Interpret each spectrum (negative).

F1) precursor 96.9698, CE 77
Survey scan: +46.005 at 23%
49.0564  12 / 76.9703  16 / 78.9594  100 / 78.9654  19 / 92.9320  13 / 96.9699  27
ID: Ion formula probably CH2ClO3-. This scan alone may not settle the call. It comes off at 13.0 min.
Fragment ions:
96.9699 = CH2ClO3- precursor
78.9594 = CClO2- loss of H2O
Structure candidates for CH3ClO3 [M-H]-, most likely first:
chloromethanetriol, OC(O)(O)Cl 0.18
something else 0.82

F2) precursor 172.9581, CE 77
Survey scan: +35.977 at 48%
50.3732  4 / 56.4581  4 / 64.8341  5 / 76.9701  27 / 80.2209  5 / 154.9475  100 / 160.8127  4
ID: Ion formula probably C2H5O5S2-. This scan alone may not settle the call. It comes off at 13.0 min.
Fragment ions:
154.9475 = C2H3O4S2- loss of H2O
76.9701 = CHO2S- loss of CH4O3S

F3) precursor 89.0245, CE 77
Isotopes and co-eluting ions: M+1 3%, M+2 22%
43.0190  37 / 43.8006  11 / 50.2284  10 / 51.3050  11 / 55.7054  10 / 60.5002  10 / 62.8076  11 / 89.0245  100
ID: The ion is C3H5O3-. This scan alone may not settle the call. It comes off at 13.1 min.

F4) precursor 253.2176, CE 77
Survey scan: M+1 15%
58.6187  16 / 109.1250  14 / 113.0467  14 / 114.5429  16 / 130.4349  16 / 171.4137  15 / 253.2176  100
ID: The ion is C16H29O2-. This scan alone may not settle the call. It comes off at 13.1 min.

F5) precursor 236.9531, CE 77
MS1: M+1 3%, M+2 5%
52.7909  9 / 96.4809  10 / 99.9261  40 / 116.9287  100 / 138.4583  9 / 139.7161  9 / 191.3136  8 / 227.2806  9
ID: Likely inorganic or metal-containing ion. This scan alone may not settle the call. It comes off at 13.1 min.

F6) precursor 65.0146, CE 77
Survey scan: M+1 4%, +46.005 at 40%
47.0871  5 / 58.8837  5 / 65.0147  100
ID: Ion formula probably C3HN2-. This scan alone may not settle the call. It comes off at 13.1 min.

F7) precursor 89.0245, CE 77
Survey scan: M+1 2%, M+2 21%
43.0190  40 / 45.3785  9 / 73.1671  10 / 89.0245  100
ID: The ion is C3H5O3-. This scan alone may not settle the call. It comes off at 13.0 min.
Fragment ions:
89.0245 = C3H5O3- precursor
43.0190 = C2H3O- loss of CH2O2

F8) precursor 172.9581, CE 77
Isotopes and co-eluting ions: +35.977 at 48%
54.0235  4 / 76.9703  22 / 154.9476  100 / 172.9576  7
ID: Ion formula probably C2H5O5S2-. This scan alone may not settle the call. It comes off at 13.1 min.
Fragment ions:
172.9576 = C2H5O5S2- precursor
154.9476 = C2H3O4S2- loss of H2O
76.9703 = CHO2S- loss of CH4O3S

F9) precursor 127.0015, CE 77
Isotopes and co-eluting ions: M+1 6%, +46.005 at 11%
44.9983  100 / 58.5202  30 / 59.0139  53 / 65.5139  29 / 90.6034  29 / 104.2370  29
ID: Probably not a sample metabolite as such: salt cluster ion, C3H4O4Na-. It comes off at 13.1 min.

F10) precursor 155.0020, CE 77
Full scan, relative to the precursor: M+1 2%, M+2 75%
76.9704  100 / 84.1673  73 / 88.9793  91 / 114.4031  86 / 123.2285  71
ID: The ion is C3H7O5S-. This scan alone may not settle the call. It comes off at 13.1 min.

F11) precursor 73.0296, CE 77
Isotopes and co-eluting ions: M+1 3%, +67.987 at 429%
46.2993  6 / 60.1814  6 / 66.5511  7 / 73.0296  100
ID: Ion formula probably C3H5O2-. This scan alone may not settle the call. It comes off at 13.0 min.

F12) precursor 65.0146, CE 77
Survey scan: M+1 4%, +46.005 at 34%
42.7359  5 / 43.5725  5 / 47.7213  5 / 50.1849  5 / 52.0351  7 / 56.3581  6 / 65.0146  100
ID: Ion formula probably C3HN2-. This scan alone may not settle the call. It comes off at 13.1 min.

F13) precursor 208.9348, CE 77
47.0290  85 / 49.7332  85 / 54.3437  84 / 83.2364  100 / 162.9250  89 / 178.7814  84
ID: Ion formula probably C2H6ClO5S2-. This ion alone may not settle the call. Some main peaks are unassigned, so the spectrum may be mixed. It comes off at 13.0 min.

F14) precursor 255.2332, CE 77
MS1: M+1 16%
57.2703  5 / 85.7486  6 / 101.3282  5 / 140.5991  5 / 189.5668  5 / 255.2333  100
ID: The ion is C16H31O2-. This scan alone may not settle the call. It comes off at 13.1 min.

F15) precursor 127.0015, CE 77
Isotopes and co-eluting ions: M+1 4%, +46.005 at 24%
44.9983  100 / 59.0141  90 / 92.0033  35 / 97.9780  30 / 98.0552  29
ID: Probably not a sample metabolite as such: salt cluster ion, C3H4O4Na-. This scan alone may not settle the call. It comes off at 13.1 min.

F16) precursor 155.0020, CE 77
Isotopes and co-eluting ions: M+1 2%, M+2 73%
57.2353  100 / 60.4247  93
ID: Ion formula probably C3H7O5S-. This scan alone may not settle the call. It comes off at 13.1 min.

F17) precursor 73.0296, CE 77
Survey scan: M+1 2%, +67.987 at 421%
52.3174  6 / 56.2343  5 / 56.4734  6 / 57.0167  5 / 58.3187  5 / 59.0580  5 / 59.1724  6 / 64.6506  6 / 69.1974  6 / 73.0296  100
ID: The ion is C3H5O2-. This scan alone may not settle the call. It comes off at 13.1 min.

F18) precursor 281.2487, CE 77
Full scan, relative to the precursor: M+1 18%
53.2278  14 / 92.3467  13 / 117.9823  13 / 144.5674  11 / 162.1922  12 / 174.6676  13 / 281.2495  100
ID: The ion is C18H33O2-. This scan alone may not settle the call. It comes off at 13.0 min.

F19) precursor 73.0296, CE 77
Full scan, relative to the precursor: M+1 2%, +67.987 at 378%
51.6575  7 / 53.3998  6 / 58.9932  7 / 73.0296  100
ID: The ion is C3H5O2-. This scan alone may not settle the call. It comes off at 13.1 min.

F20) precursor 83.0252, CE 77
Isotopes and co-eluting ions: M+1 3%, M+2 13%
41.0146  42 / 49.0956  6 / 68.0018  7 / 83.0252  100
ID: Ion C3H3N2O-, likely [M-H]- of C3H4N2O; structure open. It comes off at 13.1 min.
Fragment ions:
83.0252 = C3H3N2O- precursor
68.0018 = C2N2O-•
Structure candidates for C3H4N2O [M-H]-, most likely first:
N-cyanoacetamide, CC(=O)NC#N 0.39
something else 0.61

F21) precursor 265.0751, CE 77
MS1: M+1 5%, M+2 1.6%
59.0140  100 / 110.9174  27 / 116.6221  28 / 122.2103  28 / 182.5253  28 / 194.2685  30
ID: Ion formula probably C10H17O6S-. This scan alone may not settle the call. Some main peaks are unassigned, so the spectrum may be mixed. It comes off at 13.0 min.

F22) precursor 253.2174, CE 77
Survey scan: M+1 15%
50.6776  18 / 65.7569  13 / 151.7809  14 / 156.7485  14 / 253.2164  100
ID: Ion formula probably C16H29O2-. This scan alone may not settle the call. It comes off at 13.1 min.

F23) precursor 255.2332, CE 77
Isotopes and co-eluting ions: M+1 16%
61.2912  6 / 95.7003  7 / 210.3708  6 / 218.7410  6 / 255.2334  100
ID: The ion is C16H31O2-. This scan alone may not settle the call. It comes off at 13.1 min.

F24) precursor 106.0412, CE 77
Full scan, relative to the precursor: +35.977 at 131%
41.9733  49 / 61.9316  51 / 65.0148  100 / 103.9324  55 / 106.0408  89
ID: The ion is C5H4N3-. This scan alone may not settle the call. It comes off at 13.1 min.

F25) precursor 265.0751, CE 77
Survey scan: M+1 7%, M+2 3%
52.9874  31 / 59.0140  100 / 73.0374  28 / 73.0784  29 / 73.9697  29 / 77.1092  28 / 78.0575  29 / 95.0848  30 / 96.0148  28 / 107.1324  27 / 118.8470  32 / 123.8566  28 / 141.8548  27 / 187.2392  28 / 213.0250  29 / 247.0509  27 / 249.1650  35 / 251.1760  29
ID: Ion formula probably C10H17O6S-. This scan alone may not settle the call. Some main peaks are unassigned, so the spectrum may be mixed. It comes off at 13.1 min.

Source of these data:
Mass spectrometer: Thermo Orbitrap Exploris 240
Run type: blank
This injection: material: Bacterial cells
Project: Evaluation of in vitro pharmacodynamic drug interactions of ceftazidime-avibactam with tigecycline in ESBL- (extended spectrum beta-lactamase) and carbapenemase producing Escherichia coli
